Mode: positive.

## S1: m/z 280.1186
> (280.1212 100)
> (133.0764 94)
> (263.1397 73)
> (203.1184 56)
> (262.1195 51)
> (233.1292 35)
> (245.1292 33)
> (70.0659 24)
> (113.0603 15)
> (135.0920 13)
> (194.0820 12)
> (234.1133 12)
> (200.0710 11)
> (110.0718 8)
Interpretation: Losses from the precursor: CH2O2 to 234.1133. By mass alone: 135.0920 C8H11N2+, 133.0764 C8H9N2+, 113.0603 C6H9O2+, 110.0718 C5H8N3+, 70.0659 C4H8N+. Elutes at 6.4 min.

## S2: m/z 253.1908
> (253.1914 100) "C14H25N2O2+ precursor"
> (166.0867 40) "C9H12NO2+ (C5H13N lost)"
> (183.1133 31) "C9H15N2O2+ (C5H10 lost)"
> (140.0346 25)
> (60.0452 24) "C2H6NO+ (C12H19NO lost)"
> (120.0813 17) "C8H10N+ (C6H15NO2 lost)"
> (207.1133 12)
> (165.1028 6) "C9H13N2O+ (C5H12O lost)"
> (71.0863 5) "C5H11+ (C9H14N2O2 lost)"
> (70.0660 3) "C4H8N+ (C10H17NO2 lost)"
> (235.1105 2)
> (122.0240 2) "C6H4NO2+ (C8H21N lost)"
> (167.0900 2)
> (193.1708 2) "C12H21N2+ (C2H4O2 lost)"
Interpretation: Best ion formula, uncertain: C14H25N2O2+. Confidence 0.56. Elutes at 6.4 min.

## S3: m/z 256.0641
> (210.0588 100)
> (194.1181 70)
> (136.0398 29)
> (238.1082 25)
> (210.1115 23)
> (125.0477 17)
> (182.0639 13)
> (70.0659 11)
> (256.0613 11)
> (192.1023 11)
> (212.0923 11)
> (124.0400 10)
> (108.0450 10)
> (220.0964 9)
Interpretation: Losses from the precursor: CH2O2 to 210.0588, C2H2O3 to 182.0639. By mass alone: 124.0400 C6H6NO2+, 108.0450 C6H6NO+, 70.0659 C4H8N+. Elutes at 6.4 min.

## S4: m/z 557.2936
> (244.1300 100) "C10H18N3O4+"
> (70.0660 82) "C4H8N+"
> (173.0927 35) "C7H13N2O3+"
> (245.1124 32) "C8H15N5O4+•"
> (86.0973 27) "C5H12N+"
> (169.1342 24) "C9H17N2O+"
> (147.0770 24) "C5H11N2O3+"
> (200.1036 21) "C8H14N3O3+"
> (201.0877 17) "C8H13N2O4+"
> (197.1289 17) "C10H17N2O2+"
> (237.1243 11) "C12H17N2O3+"
> (207.1126 11) "C9H13N5O+•"
> (110.0723 10) "C5H8N3+"
> (72.0817 10) "C4H10N+"
Interpretation: Best ion formula, uncertain: C24H41N6O9+. A better scan would help confirm this. Confidence 0.68. Elutes at 6.4 min.

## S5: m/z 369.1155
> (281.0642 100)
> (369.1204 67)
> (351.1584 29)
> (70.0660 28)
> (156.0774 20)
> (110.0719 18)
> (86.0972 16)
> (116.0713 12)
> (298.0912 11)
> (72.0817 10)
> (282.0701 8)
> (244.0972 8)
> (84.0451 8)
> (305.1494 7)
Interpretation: Formula candidates: C13H17N6O7+, score 0.13. By mass alone: 156.0774 C6H10N3O2+, 116.0713 C5H10NO2+, 110.0719 C5H8N3+, 86.0972 C5H12N+, 84.0451 C4H6NO+, 72.0817 C4H10N+, 70.0660 C4H8N+. Elutes at 6.4 min.

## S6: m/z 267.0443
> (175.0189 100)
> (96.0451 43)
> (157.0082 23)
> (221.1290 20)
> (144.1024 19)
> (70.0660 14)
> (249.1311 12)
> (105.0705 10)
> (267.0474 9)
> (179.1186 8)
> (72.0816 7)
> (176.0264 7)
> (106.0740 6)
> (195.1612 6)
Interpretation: By mass alone: 105.0705 C8H9+, 96.0451 C5H6NO+, 70.0660 C4H8N+. Elutes at 6.4 min.

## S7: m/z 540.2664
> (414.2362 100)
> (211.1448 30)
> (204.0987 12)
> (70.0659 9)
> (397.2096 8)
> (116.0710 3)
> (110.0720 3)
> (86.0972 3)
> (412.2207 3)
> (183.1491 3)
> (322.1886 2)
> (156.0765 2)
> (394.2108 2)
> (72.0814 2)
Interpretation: By mass alone: 70.0659 C4H8N+. Elutes at 6.4 min.

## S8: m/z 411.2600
> (213.1241 100) "C10H17N2O3+ (C10H18N2O2 lost)"
> (70.0660 26) "C4H8N+"
> (116.0712 12) "C5H10NO2+"
> (171.1497 8) "C9H19N2O+"
> (72.0816 8) "C4H10N+"
> (86.0973 3)
> (249.1242 3)
> (110.0719 3)
> (375.1578 3)
> (199.1448 3)
> (275.1404 3)
> (393.1727 3)
> (345.1464 2)
> (84.0815 2)
Interpretation: [M+H]+ of C20H34N4O5; probably CC(C)C(N)C(=O)NC(C(=O)N1CCCC1C(=O)N1CCCC1C(=O)O)C(C)C or a near isomer. Class: Polypeptides. Confidence 0.74. Elutes at 6.4 min.
Ranked candidates for C20H34N4O5 [M+H]+: CC(C)C(N)C(=O)NC(C(=O)N1CCCC1C(=O)N1CCCC1C(=O)O)C(C)C 0.74 | something else 0.26

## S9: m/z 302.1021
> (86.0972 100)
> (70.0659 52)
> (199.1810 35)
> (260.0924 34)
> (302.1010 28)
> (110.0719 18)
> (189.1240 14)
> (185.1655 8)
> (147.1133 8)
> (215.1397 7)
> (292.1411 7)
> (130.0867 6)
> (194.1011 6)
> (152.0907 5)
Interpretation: Best ion formula, uncertain: C16H16NO5+. A better scan would help confirm this. Elutes at 6.4 min.

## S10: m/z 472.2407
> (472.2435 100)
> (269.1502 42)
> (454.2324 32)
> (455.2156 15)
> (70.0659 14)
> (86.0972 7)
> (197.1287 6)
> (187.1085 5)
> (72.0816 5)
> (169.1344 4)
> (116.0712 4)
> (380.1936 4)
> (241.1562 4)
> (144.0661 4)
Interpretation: Formula candidates: C20H34N5O8+, score 0.50. If right, neutral C20H33N5O8, [M+H]+. If C20H34N5O8+: peaks explained: 455.2156 C20H31N4O8+, 454.2324 C20H32N5O7+, 380.1936 C17H26N5O5+, 269.1502 C13H21N2O4+, 241.1562 C12H21N2O3+, 197.1287 C10H17N2O2+, 187.1085 C8H15N2O3+, 169.1344 C9H17N2O+, 144.0661 C6H10NO3+, 116.0712 C5H10NO2+, 86.0972 C5H12N+, 72.0816 C4H10N+, 70.0659 C4H8N+. Losses from the precursor: NH3 to 455.2156, H2O to 454.2324. Elutes at 6.4 min.

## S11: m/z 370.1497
> (70.0660 100) "C4H8N+"
> (370.1497 99) "C17H24NO8+ precursor"
> (244.0977 81) "C14H14NO3+ (C3H10O5 lost)"
> (128.0713 68) "C6H10NO2+"
> (352.1346 53)
> (86.0972 49) "C5H12N+"
> (213.1242 45)
> (166.0868 41) "C9H12NO2+"
> (306.1343 40) "C16H20NO5+ (CH2O2 + H2O lost)"
> (282.0673 35)
> (116.0714 35) "C5H10NO2+"
> (227.1398 33)
> (72.0816 33) "C4H10N+"
> (144.1024 32) "C7H14NO2+"
Interpretation: Likely formula C17H23NO8 ([M+H]+, ion C17H24NO8+). Confidence 0.86. Elutes at 6.4 min.

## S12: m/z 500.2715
> (70.0659 100) "C4H8N+"
> (482.2581 55)
> (86.0973 50) "C5H12N+"
> (110.0719 37) "C5H8N3+"
> (72.0816 35) "C4H10N+"
> (500.2689 34) "C22H38N5O8+ precursor"
> (116.0712 26) "C5H10NO2+"
> (288.1208 25) "C11H18N3O6+"
> (155.0820 24) "C7H11N2O2+"
> (337.1123 22)
> (231.0984 19) "C9H15N2O5+"
> (211.1445 17) "C11H19N2O2+"
> (156.0771 17) "C6H10N3O2+"
> (84.0815 16) "C5H10N+"
Interpretation: Best ion formula, uncertain: C22H38N5O8+. The call may need more than this one scan. Confidence 0.63. Elutes at 6.4 min.

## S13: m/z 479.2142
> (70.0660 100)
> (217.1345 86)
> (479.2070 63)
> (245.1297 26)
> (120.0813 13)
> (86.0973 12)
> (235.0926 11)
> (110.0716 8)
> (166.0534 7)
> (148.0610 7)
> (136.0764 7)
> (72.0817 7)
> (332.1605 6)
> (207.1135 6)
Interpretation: By mass alone: 148.0610 C5H10NO4+, 136.0764 C8H10NO+, 120.0813 C8H10N+, 110.0716 C5H8N3+, 86.0973 C5H12N+, 70.0660 C4H8N+. Elutes at 6.4 min.

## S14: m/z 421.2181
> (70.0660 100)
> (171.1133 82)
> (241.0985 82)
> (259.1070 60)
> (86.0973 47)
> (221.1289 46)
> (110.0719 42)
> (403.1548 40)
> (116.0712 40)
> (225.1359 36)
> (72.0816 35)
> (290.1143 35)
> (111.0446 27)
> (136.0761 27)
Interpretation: By mass alone: 171.1133 C8H15N2O2+, 136.0761 C8H10NO+, 116.0712 C5H10NO2+, 111.0446 C6H7O2+, 110.0719 C5H8N3+, 86.0973 C5H12N+, 72.0816 C4H10N+, 70.0660 C4H8N+. Elutes at 6.4 min.

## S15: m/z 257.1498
> (239.1395 100) "C12H19N2O3+ (H2O lost)"
> (111.0447 90) "C6H7O2+ (C6H14N2O2 lost)"
> (195.1215 87)
> (148.0762 66) "C9H10NO+ (C3H11NO3 lost)"
> (143.0582 64)
> (240.0875 53)
> (86.0973 52) "C5H12N+ (C7H9NO4 lost)"
> (239.1113 42)
> (221.1285 41) "C12H17N2O2+ (2 H2O lost)"
> (239.0497 37)
> (212.1287 32) "C11H18NO3+ (CH3NO lost)"
> (70.0660 31) "C4H8N+ (C8H13NO4 lost)"
> (193.0178 30)
> (211.1442 30) "C11H19N2O2+ (CH2O2 lost)"
Interpretation: Likely formula C12H20N2O4 ([M+H]+, ion C12H21N2O4+). Confidence 0.84. Elutes at 6.4 min.

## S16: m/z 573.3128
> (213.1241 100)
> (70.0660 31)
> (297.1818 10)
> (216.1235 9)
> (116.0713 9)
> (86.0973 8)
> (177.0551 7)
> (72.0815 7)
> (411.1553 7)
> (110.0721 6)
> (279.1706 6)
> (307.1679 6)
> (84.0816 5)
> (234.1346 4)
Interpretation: Formula candidates: C26H45N4O10+, score 0.21. By mass alone: 116.0713 C5H10NO2+, 110.0721 C5H8N3+, 86.0973 C5H12N+, 72.0815 C4H10N+, 70.0660 C4H8N+. Elutes at 6.4 min.

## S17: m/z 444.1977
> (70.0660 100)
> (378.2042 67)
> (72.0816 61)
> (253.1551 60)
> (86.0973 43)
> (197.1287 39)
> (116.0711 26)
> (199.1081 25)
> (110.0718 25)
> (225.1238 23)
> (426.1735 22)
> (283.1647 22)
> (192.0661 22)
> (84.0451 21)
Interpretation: Formula candidates: C19H30N3O9+, score 0.31. By mass alone: 116.0711 C5H10NO2+, 110.0718 C5H8N3+, 86.0973 C5H12N+, 84.0451 C4H6NO+, 72.0816 C4H10N+, 70.0660 C4H8N+. Elutes at 6.4 min.

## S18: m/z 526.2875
> (270.1456 100) "C12H20N3O4+"
> (70.0660 63) "C4H8N+"
> (173.0927 51) "C7H13N2O3+"
> (213.1240 47) "C10H17N2O3+"
> (130.0868 22) "C6H12NO2+"
> (110.0719 18) "C5H8N3+"
> (86.0971 14) "C5H12N+"
> (116.0711 14) "C5H10NO2+"
> (508.1883 12)
> (72.0815 10) "C4H10N+"
> (179.0707 9) "C10H11O3+"
> (156.0775 9) "C6H10N3O2+"
> (229.1548 9) "C11H21N2O3+"
> (84.0815 6) "C5H10N+"
Interpretation: Likely formula C12H18N2O4 ([2M+NH4]+, ion C24H40N5O8+). Another ion of the same compound would help confirm this. Confidence 0.77. Elutes at 6.4 min.

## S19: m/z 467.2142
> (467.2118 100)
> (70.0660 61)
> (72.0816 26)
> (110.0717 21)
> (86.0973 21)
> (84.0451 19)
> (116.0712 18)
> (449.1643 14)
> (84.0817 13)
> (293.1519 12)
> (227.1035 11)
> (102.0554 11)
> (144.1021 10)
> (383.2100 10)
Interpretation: Formula candidates: C22H27N8O4+, score 0.18. By mass alone: 144.1021 C7H14NO2+, 116.0712 C5H10NO2+, 110.0717 C5H8N3+, 102.0554 C4H8NO2+, 86.0973 C5H12N+, 84.0817 C5H10N+, 84.0451 C4H6NO+, 72.0816 C4H10N+, 70.0660 C4H8N+. Elutes at 6.4 min.

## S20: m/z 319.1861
> (174.1131 100) "C8H16NO3+ (C6H11NO3 lost)"
> (144.1025 11) "C7H14NO2+ (C7H13NO4 lost)"
> (86.0972 9) "C5H12N+"
> (273.1538 9)
> (301.1513 7)
> (72.0816 6) "C4H10N+"
> (195.1219 6)
> (241.1271 6)
> (125.0479 5)
> (148.0612 5) "C5H10NO4+ (C9H17NO2 lost)"
> (70.0659 5) "C4H8N+"
> (126.0510 4)
> (88.0401 3)
> (175.1166 3)
Interpretation: Best ion formula, uncertain: C14H27N2O6+. Confidence 0.68. Elutes at 6.4 min.

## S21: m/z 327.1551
> (70.0659 100) "C4H8N+"
> (327.1563 98) "C15H23N2O6+ precursor"
> (214.1276 87)
> (213.1240 56) "C10H17N2O3+ (C5H6O3 lost)"
> (86.0972 49) "C5H12N+"
> (309.1466 33) "C15H21N2O5+ (H2O lost)"
> (184.1531 31)
> (112.0400 27) "C5H6NO2+"
> (72.0816 25) "C4H10N+"
> (81.0342 25) "C5H5O+"
> (84.0816 24) "C5H10N+"
> (195.1131 24) "C10H15N2O2+ (C5H8O4 lost)"
> (183.1496 23) "C10H19N2O+ (C5H4O5 lost)"
> (212.1484 22)
Interpretation: Best ion formula, uncertain: C15H23N2O6+. Confidence 0.52. Elutes at 6.4 min.

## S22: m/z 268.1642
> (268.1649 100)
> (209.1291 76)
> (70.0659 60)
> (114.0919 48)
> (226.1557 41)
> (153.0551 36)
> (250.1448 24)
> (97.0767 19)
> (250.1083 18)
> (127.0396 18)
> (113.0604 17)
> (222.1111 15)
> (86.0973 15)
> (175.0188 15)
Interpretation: Losses from the precursor: C2H2O to 226.1557. By mass alone: 153.0551 C8H9O3+, 127.0396 C6H7O3+, 114.0919 C6H12NO+, 113.0604 C6H9O2+, 97.0767 C5H9N2+, 86.0973 C5H12N+, 70.0659 C4H8N+. Elutes at 6.4 min.

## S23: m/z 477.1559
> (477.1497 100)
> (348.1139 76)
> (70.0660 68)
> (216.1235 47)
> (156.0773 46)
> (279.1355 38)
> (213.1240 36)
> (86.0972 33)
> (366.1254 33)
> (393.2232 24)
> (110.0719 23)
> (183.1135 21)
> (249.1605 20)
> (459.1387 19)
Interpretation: By mass alone: 156.0773 C6H10N3O2+, 110.0719 C5H8N3+, 86.0972 C5H12N+, 70.0660 C4H8N+. Elutes at 6.4 min.

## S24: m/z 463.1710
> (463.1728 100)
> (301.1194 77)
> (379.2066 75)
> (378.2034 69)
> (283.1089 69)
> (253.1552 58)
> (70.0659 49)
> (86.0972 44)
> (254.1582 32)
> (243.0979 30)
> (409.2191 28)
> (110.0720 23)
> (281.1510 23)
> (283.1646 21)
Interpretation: Losses from the precursor: C6H10O5 to 301.1194, C6H12O6 to 283.1089. By mass alone: 110.0720 C5H8N3+, 86.0972 C5H12N+, 70.0659 C4H8N+. Elutes at 6.4 min.

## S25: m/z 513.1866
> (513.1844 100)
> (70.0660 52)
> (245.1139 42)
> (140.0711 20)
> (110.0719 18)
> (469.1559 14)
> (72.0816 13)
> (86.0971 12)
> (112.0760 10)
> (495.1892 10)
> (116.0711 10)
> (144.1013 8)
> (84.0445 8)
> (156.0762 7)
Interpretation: By mass alone: 140.0711 C7H10NO2+, 116.0711 C5H10NO2+, 112.0760 C6H10NO+, 110.0719 C5H8N3+, 86.0971 C5H12N+, 84.0445 C4H6NO+, 72.0816 C4H10N+, 70.0660 C4H8N+. Elutes at 6.4 min.

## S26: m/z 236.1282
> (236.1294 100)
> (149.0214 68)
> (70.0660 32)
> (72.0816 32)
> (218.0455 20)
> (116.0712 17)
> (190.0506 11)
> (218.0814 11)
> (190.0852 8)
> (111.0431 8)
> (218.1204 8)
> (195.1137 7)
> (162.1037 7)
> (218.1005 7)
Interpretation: Best ion formula, uncertain: C13H18NO3+. Elutes at 6.4 min.

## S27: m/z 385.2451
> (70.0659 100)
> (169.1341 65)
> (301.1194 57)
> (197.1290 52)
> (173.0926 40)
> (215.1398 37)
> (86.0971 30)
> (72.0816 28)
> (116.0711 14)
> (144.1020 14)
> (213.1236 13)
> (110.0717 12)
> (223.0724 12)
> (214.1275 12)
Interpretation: By mass alone: 173.0926 C7H13N2O3+, 169.1341 C9H17N2O+, 116.0711 C5H10NO2+, 110.0717 C5H8N3+, 86.0971 C5H12N+, 72.0816 C4H10N+, 70.0659 C4H8N+. Elutes at 6.4 min.

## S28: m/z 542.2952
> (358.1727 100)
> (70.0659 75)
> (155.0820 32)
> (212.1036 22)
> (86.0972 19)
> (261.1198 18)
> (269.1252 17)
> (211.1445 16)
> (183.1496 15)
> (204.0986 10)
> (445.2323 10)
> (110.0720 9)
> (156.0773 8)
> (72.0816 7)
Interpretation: By mass alone: 156.0773 C6H10N3O2+, 155.0820 C7H11N2O2+, 110.0720 C5H8N3+, 86.0972 C5H12N+, 72.0816 C4H10N+, 70.0659 C4H8N+. Elutes at 6.4 min.

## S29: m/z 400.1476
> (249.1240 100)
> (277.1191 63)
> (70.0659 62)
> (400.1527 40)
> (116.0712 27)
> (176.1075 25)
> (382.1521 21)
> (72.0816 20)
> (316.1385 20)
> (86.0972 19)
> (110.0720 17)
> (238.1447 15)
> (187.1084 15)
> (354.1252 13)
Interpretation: By mass alone: 116.0712 C5H10NO2+, 110.0720 C5H8N3+, 86.0972 C5H12N+, 72.0816 C4H10N+, 70.0659 C4H8N+. Elutes at 6.4 min.

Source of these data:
Source given for the study: cereal vinegar sediment (food)
Mass spectrometer: Q Exactive HF-X
Run details: method: positive mode, HSS T3, Q Exactive HF-X; extract: 80% methanol; material: cereal vinegar sediment
Study: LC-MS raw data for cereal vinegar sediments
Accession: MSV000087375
